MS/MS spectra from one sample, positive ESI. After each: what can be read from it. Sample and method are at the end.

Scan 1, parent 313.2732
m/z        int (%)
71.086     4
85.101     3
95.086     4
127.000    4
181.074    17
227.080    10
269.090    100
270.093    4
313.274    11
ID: Best ion formula, uncertain: C19H37O3+. This scan alone may not settle the call. Much of the strong signal is not assigned to this ion. Retention time: 15.1 min.

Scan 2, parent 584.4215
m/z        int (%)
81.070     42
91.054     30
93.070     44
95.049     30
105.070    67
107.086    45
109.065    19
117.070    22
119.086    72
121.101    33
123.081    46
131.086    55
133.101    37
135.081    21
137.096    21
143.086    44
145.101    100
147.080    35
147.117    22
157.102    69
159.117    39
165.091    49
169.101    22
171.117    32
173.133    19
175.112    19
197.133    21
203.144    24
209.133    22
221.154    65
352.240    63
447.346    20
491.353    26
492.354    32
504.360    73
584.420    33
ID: Tentative formulas, best first: C38H54N3O2+ (96% of fragment height). Fragments with one fitting formula: 173.133 C13H17+, 171.117 C13H15+, 169.101 C13H13+, 159.117 C12H15+, 157.102 C12H13+, 147.117 C11H15+, 145.101 C11H13+, 143.086 C11H11+, 137.096 C9H13O+, 135.081 C9H11O+, 133.101 C10H13+, 131.086 C10H11+, 123.081 C8H11O+, 121.101 C9H13+, 119.086 C9H11+, 117.070 C9H9+, 109.065 C7H9O+, 107.086 C8H11+, 105.070 C8H9+, 95.049 C6H7O+, 93.070 C7H9+, 91.054 C7H7+, 81.070 C6H9+. Possible markers: 91.054 (benzyl or tropylium). Retention time: 15.1 min.

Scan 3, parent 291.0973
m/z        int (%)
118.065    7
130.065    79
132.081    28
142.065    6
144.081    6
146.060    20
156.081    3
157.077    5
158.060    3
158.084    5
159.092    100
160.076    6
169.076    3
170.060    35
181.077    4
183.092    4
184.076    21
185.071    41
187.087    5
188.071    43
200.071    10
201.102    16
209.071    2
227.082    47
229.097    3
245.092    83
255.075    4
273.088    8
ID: [M+H]+ of C14H14N2O5; best candidate, uncertain: Malonyltryptophan, O=C(O)CC(=O)NC(Cc1c[nH]c2ccccc12)C(=O)O. Likely class: Carboxylic acids and derivatives. Retention time: 15.1 min.
Chance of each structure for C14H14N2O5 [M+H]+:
- 0.52 Malonyltryptophan, O=C(O)CC(=O)NC(Cc1c[nH]c2ccccc12)C(=O)O
- 0.48 something else
Peak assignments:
- 118.065: C8H8N+
- 130.065: C9H8N+
- 132.081: C9H10N+
- 142.065: C10H8N+
- 144.081: C10H10N+
- 146.060: C9H8NO+
- 157.077: C10H9N2+
- 159.092: C10H11N2+
- 160.076: C10H10NO+
- 170.060: C11H8NO+
- 181.077: C12H9N2+
- 184.076: C12H10NO+
- 185.071: C11H9N2O+
- 187.087: C11H11N2O+
- 188.071: C11H10NO2+
- 200.071: C12H10NO2+ (C2H5NO3 lost)
- 201.102: C12H13N2O+ (C2H2O4 lost)
- 227.082: C13H11N2O2+ (CH2O2 + H2O lost)
- 245.092: C13H13N2O3+ (CH2O2 lost)
- 273.088: C14H13N2O4+ (H2O lost)

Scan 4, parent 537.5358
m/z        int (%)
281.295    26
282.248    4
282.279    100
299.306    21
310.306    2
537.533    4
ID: [M+H]+ of C34H68N2O2; probably N-[2-(hexadecanoylamino)ethyl]hexadecanamide, CCCCCCCCCCCCCCCC(=O)NCCNC(=O)CCCCCCCCCCCCCCC or a near isomer. Likely class: Fatty Acyls. Retention time: 15.2 min.
Chance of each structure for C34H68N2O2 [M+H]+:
- 0.73 N-[2-(hexadecanoylamino)ethyl]hexadecanamide, CCCCCCCCCCCCCCCC(=O)NCCNC(=O)CCCCCCCCCCCCCCC
- 0.04 2-hexyl-N-[2-(2-hexyldecanoylamino)ethyl]decanamide, CCCCCCCCC(CCCCCC)C(=O)NCCNC(=O)C(CCCCCC)CCCCCCCC
- 0.23 something else
Peak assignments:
- 281.295: C18H37N2+
- 282.279: C18H36NO+
- 299.306: C18H39N2O+
- 537.533: precursor

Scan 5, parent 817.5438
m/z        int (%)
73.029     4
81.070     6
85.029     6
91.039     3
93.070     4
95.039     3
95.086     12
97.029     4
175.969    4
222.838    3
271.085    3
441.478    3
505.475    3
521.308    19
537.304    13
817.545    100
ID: Fragments with one fitting formula: 97.029 C5H5O2+, 95.086 C7H11+, 93.070 C7H9+, 91.039 C3H7O3+, 85.029 C4H5O2+, 81.070 C6H9+, 73.029 C3H5O2+. Retention time: 15.2 min.

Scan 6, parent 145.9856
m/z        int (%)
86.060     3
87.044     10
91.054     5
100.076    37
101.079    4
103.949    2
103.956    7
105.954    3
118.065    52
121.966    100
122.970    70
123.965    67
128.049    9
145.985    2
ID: Reads as inorganic or metal-containing ion. Retention time: 15.3 min.

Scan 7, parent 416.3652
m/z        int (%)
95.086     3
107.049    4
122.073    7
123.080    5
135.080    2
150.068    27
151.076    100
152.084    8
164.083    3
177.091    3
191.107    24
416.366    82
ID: Tentative formulas, best first: C24H51NO2P+ (100% of fragment height). Retention time: 15.4 min.

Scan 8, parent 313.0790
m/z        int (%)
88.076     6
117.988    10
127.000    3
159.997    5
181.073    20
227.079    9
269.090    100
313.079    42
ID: [M+Na]+ of C14H14N2O5; probably Malonyltryptophan, O=C(O)CC(=O)NC(Cc1c[nH]c2ccccc12)C(=O)O or a near isomer. Likely class: Carboxylic acids and derivatives. Retention time: 15.5 min.
Chance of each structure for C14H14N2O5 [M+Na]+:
- 0.46 Malonyltryptophan, O=C(O)CC(=O)NC(Cc1c[nH]c2ccccc12)C(=O)O
- 0.54 something else
Peak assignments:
- 88.076: C4H10NO+
- 181.073: C10H10N2Na+
- 227.079: C11H12N2NaO2+ (C3H2O3 lost)
- 269.090: C13H14N2NaO3+ (CO2 lost)
- 313.079: precursor

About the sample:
Sample origin: Solanum lycopersicum
Mass spectrometer: Q Exactive
Sample metadata: method: Scherzo column, positive ESI, Q Exactive; material: Mesocarp; extract: methanol-water (1:1)
Project: Tomato Endophyte Positive Mode
